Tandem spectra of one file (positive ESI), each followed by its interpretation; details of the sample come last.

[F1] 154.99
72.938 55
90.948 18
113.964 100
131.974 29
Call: Likely inorganic or metal-containing ion. Estimated probability 0.80. Elutes at 167 s.

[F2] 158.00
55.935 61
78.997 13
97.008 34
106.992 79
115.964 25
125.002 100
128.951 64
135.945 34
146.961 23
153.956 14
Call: Likely inorganic or metal-containing ion. Estimated probability 0.80. Elutes at 172 s.

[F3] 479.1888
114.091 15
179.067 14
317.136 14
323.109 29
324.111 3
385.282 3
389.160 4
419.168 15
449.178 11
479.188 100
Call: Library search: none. No formula scored well. Small ions: 114.091 C6H12NO+. Elutes at 172 s.

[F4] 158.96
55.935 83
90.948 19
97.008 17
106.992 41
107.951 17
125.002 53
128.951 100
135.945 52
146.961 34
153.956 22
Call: Likely inorganic or metal-containing ion. Estimated probability 0.80. Elutes at 165 s.

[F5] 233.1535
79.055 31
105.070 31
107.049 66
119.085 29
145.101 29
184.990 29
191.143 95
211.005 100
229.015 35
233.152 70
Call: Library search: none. No formula scored well. Small ions: 119.085 C9H11+, 107.049 C7H7O+, 105.070 C8H9+, 79.055 C6H7+. Elutes at 173 s.

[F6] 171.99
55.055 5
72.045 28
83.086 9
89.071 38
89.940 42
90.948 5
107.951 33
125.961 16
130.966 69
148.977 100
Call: Likely inorganic or metal-containing ion. Estimated probability 0.80. Elutes at 172 s.

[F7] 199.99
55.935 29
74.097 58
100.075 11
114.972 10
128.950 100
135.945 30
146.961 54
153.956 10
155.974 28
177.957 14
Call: Reads as iron adduct ion (FeC4H13O3Cl+). Estimated probability 0.94. Elutes at 174 s.

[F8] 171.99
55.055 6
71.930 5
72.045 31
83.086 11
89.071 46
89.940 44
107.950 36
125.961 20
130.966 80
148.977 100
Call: Likely inorganic or metal-containing ion. Estimated probability 0.80. Elutes at 161 s.

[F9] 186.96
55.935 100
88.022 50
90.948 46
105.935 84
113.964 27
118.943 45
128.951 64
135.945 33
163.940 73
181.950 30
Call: Likely inorganic or metal-containing ion. Estimated probability 0.80. Elutes at 163 s.

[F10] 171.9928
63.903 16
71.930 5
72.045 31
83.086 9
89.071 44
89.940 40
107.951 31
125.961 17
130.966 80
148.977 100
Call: Likely inorganic or metal-containing ion. Estimated probability 0.80. Elutes at 168 s.

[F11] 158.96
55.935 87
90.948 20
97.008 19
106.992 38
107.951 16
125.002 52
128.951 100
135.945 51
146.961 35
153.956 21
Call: Likely inorganic or metal-containing ion. Estimated probability 0.80. Elutes at 169 s.

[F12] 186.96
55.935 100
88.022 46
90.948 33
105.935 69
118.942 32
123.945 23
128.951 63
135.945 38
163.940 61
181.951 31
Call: Likely inorganic or metal-containing ion. Estimated probability 0.80. Elutes at 172 s.

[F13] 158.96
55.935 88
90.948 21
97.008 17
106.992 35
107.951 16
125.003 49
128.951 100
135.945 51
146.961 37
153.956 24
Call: Likely inorganic or metal-containing ion. Estimated probability 0.80. Elutes at 161 s.

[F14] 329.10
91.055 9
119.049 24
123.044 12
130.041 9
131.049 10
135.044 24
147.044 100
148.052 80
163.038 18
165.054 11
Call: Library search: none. No formula scored well. Small ions: 91.055 C7H7+. Elutes at 171 s.

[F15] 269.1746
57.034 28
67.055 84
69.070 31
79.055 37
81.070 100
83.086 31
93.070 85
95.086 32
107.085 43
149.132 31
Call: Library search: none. No formula scored well. Small ions: 149.132 C11H17+, 107.085 C8H11+, 95.086 C7H11+, 93.070 C7H9+, 83.086 C6H11+, 81.070 C6H9+, 79.055 C6H7+, 69.070 C5H9+, 67.055 C5H7+, 57.034 C3H5O+. Elutes at 169 s.

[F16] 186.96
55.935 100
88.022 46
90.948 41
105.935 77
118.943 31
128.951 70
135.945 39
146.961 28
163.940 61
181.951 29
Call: Likely inorganic or metal-containing ion. Estimated probability 0.80. Elutes at 176 s.

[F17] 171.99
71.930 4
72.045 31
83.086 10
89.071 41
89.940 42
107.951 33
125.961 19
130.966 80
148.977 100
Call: Likely inorganic or metal-containing ion. Estimated probability 0.80. Elutes at 175 s.

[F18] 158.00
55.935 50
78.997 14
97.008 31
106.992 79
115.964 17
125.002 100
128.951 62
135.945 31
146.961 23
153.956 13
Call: Likely inorganic or metal-containing ion. Estimated probability 0.80. Elutes at 175 s.

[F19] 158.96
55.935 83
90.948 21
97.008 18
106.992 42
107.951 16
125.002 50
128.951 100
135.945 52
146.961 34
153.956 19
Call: Likely inorganic or metal-containing ion. Estimated probability 0.80. Elutes at 176 s.

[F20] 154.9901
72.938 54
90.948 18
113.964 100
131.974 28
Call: Likely inorganic or metal-containing ion. Estimated probability 0.80. Elutes at 174 s.

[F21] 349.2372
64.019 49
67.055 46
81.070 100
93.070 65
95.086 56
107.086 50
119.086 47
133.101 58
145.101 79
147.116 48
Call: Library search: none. No formula scored well. Small ions: 119.086 C9H11+, 107.086 C8H11+, 95.086 C7H11+, 93.070 C7H9+, 81.070 C6H9+, 67.055 C5H7+. Elutes at 169 s.

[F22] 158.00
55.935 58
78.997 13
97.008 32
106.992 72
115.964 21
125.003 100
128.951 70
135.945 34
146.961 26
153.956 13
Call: Likely inorganic or metal-containing ion. Estimated probability 0.80. Elutes at 163 s.

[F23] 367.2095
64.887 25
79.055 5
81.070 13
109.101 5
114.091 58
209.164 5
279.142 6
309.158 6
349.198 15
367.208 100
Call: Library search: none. No formula scored well. Small ions: 114.091 C6H12NO+, 109.101 C8H13+, 81.070 C6H9+, 79.055 C6H7+. Elutes at 160 s.

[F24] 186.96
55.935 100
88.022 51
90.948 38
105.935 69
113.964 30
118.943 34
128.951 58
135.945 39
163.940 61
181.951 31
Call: Likely inorganic or metal-containing ion. Estimated probability 0.80. Elutes at 167 s.

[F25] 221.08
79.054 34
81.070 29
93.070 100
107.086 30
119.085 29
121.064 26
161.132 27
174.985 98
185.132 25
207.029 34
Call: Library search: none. No formula scored well. Small ions: 119.085 C9H11+, 107.086 C8H11+, 93.070 C7H9+, 81.070 C6H9+, 79.054 C6H7+. Elutes at 174 s.

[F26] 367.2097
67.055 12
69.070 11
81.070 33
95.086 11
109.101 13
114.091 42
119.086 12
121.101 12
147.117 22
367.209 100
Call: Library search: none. No formula scored well. Small ions: 119.086 C9H11+, 114.091 C6H12NO+, 109.101 C8H13+, 95.086 C7H11+, 81.070 C6H9+, 69.070 C5H9+, 67.055 C5H7+. Elutes at 165 s.

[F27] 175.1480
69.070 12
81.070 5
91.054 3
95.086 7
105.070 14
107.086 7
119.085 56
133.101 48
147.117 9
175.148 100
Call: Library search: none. No formula scored well. Small ions: 119.085 C9H11+, 107.086 C8H11+, 105.070 C8H9+, 95.086 C7H11+, 91.054 C7H7+, 81.070 C6H9+, 69.070 C5H9+. Elutes at 160 s.

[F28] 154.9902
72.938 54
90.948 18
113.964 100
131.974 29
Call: Likely inorganic or metal-containing ion. Estimated probability 0.80. Elutes at 170 s.

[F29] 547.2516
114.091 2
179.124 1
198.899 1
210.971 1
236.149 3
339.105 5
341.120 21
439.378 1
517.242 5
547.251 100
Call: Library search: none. No formula scored well. Small ions: 114.091 C6H12NO+. Elutes at 170 s.

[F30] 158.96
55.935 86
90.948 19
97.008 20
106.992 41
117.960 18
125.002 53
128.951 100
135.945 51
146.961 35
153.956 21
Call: Likely inorganic or metal-containing ion. Estimated probability 0.80. Elutes at 172 s.

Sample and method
Source: Euphorbiaceae
Instrument: Q-Exactive Plus
Preparation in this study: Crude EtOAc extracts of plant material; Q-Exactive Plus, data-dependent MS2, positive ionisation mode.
Setting: New Caledonia
Material: plant crude extract
Method: Q-Exactive Plus, ddMS2, positive mode
Extract: ethyl acetate
Dataset: New Caledonian Euphorbiaceae part1
